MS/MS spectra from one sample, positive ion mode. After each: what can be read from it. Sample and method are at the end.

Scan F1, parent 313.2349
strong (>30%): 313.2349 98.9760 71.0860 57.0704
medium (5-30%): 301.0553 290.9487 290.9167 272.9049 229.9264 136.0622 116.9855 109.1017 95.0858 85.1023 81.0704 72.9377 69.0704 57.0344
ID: Ion formula probably C16H34NaO4+. This ion alone may not settle the call.

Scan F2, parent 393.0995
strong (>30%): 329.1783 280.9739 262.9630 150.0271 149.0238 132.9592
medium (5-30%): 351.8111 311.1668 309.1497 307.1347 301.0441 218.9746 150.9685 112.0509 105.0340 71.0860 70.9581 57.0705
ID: Low-mass fragments fit 112.0509 C4H6N3O+, 71.0860 C5H11+, 57.0705 C4H9+. Formula: undetermined. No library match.

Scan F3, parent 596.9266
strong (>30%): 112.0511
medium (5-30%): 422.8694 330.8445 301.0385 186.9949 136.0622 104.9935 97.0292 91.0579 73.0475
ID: Low-mass fragments fit 136.0622 C5H6N5+, 112.0511 C4H6N3O+, 97.0292 C5H5O2+. Possible markers: 136.0622 (protonated adenine). Formula: undetermined. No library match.

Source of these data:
Species named by the depositors: Rattus norvegicus
Instrument: Thermo Q Exactive HF-X Orbitrap
Sample metadata: method: positive ion mode, reversed phase HSS T3; chromatography: Reversed phase; ACQUITY UPLC HSS T3 (100 x 2.1mm,1.8um); material: Rat H9C2 cell line
Dataset: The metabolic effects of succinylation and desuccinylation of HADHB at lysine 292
